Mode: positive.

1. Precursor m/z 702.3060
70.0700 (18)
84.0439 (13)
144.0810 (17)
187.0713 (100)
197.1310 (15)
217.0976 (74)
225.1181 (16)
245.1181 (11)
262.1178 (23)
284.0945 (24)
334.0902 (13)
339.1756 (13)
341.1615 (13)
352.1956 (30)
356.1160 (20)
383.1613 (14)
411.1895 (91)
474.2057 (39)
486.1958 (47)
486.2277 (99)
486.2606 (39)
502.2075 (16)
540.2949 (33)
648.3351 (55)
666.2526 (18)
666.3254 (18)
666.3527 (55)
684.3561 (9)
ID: Small ions: 144.0810 C10H10N+. Observed at 4.9 min.

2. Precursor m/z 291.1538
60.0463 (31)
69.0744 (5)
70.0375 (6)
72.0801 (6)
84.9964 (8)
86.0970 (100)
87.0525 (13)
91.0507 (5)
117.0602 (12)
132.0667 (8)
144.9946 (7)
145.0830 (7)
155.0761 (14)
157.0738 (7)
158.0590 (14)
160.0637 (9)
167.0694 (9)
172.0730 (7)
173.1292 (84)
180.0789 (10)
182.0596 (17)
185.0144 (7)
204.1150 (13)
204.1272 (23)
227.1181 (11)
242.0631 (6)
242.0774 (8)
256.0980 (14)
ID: Small ions: 86.0970 C5H12N+, 72.0801 C4H10N+. Observed at 4.9 min.

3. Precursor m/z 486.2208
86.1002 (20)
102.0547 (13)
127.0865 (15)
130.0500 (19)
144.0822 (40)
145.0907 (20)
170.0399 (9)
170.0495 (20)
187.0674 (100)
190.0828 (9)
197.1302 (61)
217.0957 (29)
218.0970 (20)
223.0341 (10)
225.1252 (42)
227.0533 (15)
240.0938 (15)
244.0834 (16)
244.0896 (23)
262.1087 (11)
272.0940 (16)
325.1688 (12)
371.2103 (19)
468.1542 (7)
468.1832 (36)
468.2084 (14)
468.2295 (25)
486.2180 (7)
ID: Neutral losses: H2O to 468.2084. Small ions: 130.0500 C5H8NO3+, 102.0547 C4H8NO2+. Observed at 4.9 min.

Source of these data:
Source given for the study: vinegar
Instrument: Agilent 5977B,  TripleTOF5600
Sample: material: commercial vinegar
Title: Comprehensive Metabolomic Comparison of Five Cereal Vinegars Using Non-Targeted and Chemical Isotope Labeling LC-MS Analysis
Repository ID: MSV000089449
